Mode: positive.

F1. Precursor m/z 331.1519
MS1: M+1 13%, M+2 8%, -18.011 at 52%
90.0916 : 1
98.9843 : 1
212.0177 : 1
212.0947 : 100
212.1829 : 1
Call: Best ion formula, uncertain: C19H23O5+. This ion alone may not settle the call. Much of the strong signal is not assigned to this ion. Retention time: 7.0 min. Energy setting: 35.

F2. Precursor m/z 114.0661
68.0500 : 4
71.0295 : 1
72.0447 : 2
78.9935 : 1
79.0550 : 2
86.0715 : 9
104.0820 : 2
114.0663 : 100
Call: Tentatively Creatinine, CN1CC(=O)NC1=N or a related isomer (C4H7N3O, [M+H]+). Estimated probability 0.52. Retention time: 7.2 min. Energy setting: 35.
Chance of each structure: Creatinine, CN1CC(=O)NC1=N as [M+H]+ (28%); Creatine, CN(CC(=O)O)C(=N)N as [M+H-H2O]+ (12%); something else (60%)
Annotated peaks: 72.0447 C3H6NO+ (CH2N2 lost); 86.0715 C3H8N3+ (CO lost); 114.0663 C4H8N3O+ (precursor)

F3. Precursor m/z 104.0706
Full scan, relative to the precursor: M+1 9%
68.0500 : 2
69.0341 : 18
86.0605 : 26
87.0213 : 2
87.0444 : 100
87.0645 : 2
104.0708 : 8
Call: [M+H]+ of C4H9NO2, probably gamma-Aminobutyric acid, NCCCC(=O)O. Estimated probability 0.75. Retention time: 7.6 min. Energy setting: 35.
Chance of each structure for C4H9NO2 [M+H]+: gamma-Aminobutyric acid, NCCCC(=O)O (75%); something else (25%)
Annotated peaks: 69.0341 C4H5O+ (H2O + NH3 lost); 86.0605 C4H8NO+ (H2O lost); 87.0444 C4H7O2+ (NH3 lost); 104.0708 C4H10NO2+ (precursor)

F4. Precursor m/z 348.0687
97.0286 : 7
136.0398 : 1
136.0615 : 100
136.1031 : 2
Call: [M+H]+ of C10H14N5O7P, probably adenosine 5'-monophosphate, Nc1ncnc2c1ncn2C1OC(COP(=O)(O)O)C(O)C1O. Class: Purine nucleotides. Estimated probability 0.78. Retention time: 7.3 min. Energy setting: 35.
Chance of each structure for C10H14N5O7P [M+H]+: adenosine 5'-monophosphate, Nc1ncnc2c1ncn2C1OC(COP(=O)(O)O)C(O)C1O (78%); 2'-Adenylic acid, Nc1ncnc2c1ncn2C1OC(CO)C(O)C1OP(=O)(O)O (4%); something else (18%)
Annotated peaks: 97.0286 C5H5O2+

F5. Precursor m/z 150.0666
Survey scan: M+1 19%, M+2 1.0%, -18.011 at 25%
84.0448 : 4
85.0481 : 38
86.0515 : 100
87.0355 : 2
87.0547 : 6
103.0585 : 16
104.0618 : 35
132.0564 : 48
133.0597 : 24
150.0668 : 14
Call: Ion formula C5H10NO4+; adduct and structure open. The selected precursor is its M+2 isotope peak. Retention time: 7.7 min. Energy setting: 35.

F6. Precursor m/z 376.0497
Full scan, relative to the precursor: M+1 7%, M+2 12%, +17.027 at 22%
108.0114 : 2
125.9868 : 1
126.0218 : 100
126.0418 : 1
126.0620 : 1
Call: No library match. Candidate ion formulas, none certain: C12H15N3O9P+, score 0.11. Retention time: 7.1 min. Energy setting: 35.

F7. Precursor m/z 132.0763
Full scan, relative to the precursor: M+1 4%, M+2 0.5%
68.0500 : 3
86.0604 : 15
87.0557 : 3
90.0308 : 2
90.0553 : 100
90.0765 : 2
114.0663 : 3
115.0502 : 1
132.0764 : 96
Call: Tentatively Creatine, CN(CC(=O)O)C(=N)N or a related isomer (C4H9N3O2, [M+H]+). Class: Carboxylic acids and derivatives. Estimated probability 0.64. Retention time: 7.1 min. Energy setting: 35.
Chance of each structure for C4H9N3O2 [M+H]+: Creatine, CN(CC(=O)O)C(=N)N (43%); something else (57%)
Annotated peaks: 90.0553 C3H8NO2+ (CH2N2 lost); 132.0764 C4H10N3O2+ (precursor)

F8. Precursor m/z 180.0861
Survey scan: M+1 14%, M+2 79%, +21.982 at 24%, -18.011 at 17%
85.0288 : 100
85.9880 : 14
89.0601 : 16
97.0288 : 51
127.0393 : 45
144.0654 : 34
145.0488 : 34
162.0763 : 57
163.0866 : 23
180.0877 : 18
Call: Tentatively Glucosamine, NC1C(O)OC(CO)C(O)C1O or a related isomer (C6H13NO5, [M+H]+). Estimated probability 0.57. Retention time: 6.9 min. Energy setting: 35.
Chance of each structure for C6H13NO5 [M+H]+: 2-amino-6-(hydroxymethyl)oxane-3,4,5-triol, NC1OC(CO)C(O)C(O)C1O (25%); Glucosamine, NC1C(O)OC(CO)C(O)C1O (13%); 3-amino-3-deoxy-glucopyranose, NC1C(O)C(O)OC(CO)C1O (8%); 6-(aminomethyl)oxane-2,3,4,5-tetrol, NCC1OC(O)C(O)C(O)C1O (5%); 2-[amino(hydroxy)methyl]-5-(hydroxymethyl)oxolane-3,4-diol, NC(O)C1OC(CO)C(O)C1O (4%); something else (45%)
Annotated peaks: 85.0288 C4H5O2+ (C2H9NO3 lost); 85.9880 C2NO3+ (C4H14O2 lost); 89.0601 C4H9O2+ (C2H5NO3 lost); 97.0288 C5H5O2+ (CH9NO3 lost); 127.0393 C6H7O3+ (2 H2O + NH3 lost); 144.0654 C6H10NO3+ (2 H2O lost); 145.0488 C6H9O4+ (H2O + NH3 lost); 162.0763 C6H12NO4+ (H2O lost); 180.0877 C6H14NO5+ (precursor)

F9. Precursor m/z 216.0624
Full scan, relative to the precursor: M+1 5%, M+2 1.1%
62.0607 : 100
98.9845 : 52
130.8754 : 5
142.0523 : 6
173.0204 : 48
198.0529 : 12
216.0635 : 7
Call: [M+H]+ of C5H14NO6P, probably glycerol-3-phosphoethanolamine, NCCOP(=O)(O)OCC(O)CO. Class: Glycerophospholipids. Estimated probability 0.87. Retention time: 7.7 min. Energy setting: 35.
Chance of each structure for C5H14NO6P [M+H]+: glycerol-3-phosphoethanolamine, NCCOP(=O)(O)OCC(O)CO (87%); something else (13%)
Annotated peaks: 62.0607 C2H8NO+; 98.9845 H4O4P+; 173.0204 C3H10O6P+ (C2H5N lost); 198.0529 C5H13NO5P+ (H2O lost); 216.0635 C5H15NO6P+ (precursor)

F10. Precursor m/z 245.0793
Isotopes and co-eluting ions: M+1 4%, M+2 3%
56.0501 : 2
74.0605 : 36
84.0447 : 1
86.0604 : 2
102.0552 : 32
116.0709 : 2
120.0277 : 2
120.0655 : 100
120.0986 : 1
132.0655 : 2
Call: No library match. Candidate ion formulas, none certain: C6H17N2O6S+, score 0.27; C8H14N4O3P+, score 0.11. Small ions: 120.0655 C4H10NO3+, 102.0552 C4H8NO2+, 74.0605 C3H8NO+. Retention time: 6.9 min. Energy setting: 35.

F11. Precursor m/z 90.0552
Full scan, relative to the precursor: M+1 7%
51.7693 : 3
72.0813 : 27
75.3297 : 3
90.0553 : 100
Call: Ion formula C3H8NO2+; adduct and structure open. This scan alone may not settle the call. Retention time: 7.0 min. Energy setting: 35.

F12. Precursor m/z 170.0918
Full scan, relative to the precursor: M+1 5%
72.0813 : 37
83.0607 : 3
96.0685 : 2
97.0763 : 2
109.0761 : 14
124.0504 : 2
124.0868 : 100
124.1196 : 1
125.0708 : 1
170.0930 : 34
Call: [M+H]+ of C7H11N3O2, probably 1-Methyl-L-histidine, Cn1cnc(CC(N)C(=O)O)c1. Class: Carboxylic acids and derivatives. Estimated probability 0.78. Retention time: 7.1 min. Energy setting: 35.
Chance of each structure for C7H11N3O2 [M+H]+: 1-Methyl-L-histidine, Cn1cnc(CC(N)C(=O)O)c1 (78%); 3-methylhistidine, Cn1cncc1CC(N)C(=O)O (4%); something else (18%)
Annotated peaks: 72.0813 C4H10N+ (C3H2N2O2 lost); 109.0761 C6H9N2+ (CH3NO2 lost); 124.0868 C6H10N3+ (CH2O2 lost); 170.0930 C7H12N3O2+ (precursor)

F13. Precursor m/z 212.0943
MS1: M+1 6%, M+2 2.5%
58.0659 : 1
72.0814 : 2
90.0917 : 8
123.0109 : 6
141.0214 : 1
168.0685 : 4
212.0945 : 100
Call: Ion formula C7H18NO4S+; adduct and structure open. Class: Organic sulfonic acids and derivatives. Estimated probability 1.00. Retention time: 7.5 min. Energy setting: 35.
Chance of each structure for C7H17NO4S [M+H]+: C[N+](C)(CCO)CCCS(=O)(=O)[O-] (30%); something else (70%)
Annotated peaks: 58.0659 C3H8N+; 72.0814 C4H10N+; 90.0917 C4H12NO+; 123.0109 C3H7O3S+ (C4H11NO lost); 141.0214 C3H9O4S+ (C4H9N lost); 168.0685 C5H14NO3S+ (C2H4O lost); 212.0945 C7H18NO4S+ (precursor)

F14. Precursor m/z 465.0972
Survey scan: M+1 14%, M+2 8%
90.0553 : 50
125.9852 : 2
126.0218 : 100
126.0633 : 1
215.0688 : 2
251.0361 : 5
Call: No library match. Candidate ion formulas, none certain: C13H23N4NaO11P+, score 0.38. Small ions: 90.0553 C3H8NO2+. Retention time: 7.3 min. Energy setting: 35.

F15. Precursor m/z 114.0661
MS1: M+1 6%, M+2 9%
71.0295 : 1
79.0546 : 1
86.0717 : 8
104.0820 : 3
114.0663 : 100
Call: Tentatively Creatinine, CN1CC(=O)NC1=N (C4H7N3O, [M+H]+). Estimated probability 0.53. Retention time: 7.6 min. Energy setting: 35.
Chance of each structure: Creatinine, CN1CC(=O)NC1=N as [M+H]+ (53%); Creatine, CN(CC(=O)O)C(=N)N as [M+H-H2O]+ (12%); something else (35%)
Annotated peaks: 86.0717 C3H8N3+ (CO lost); 114.0663 C4H8N3O+ (precursor)

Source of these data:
Organism: Mus musculus
Mass spectrometer: Thermo Q Exactive Orbitrap
Sample: material: fetal brain; treatment: 13C-glucose infusion of dam for 3 hours; genotype: wild type dam; time: embryonic day 15; health: normal pregnancy (euglycemic)
Project: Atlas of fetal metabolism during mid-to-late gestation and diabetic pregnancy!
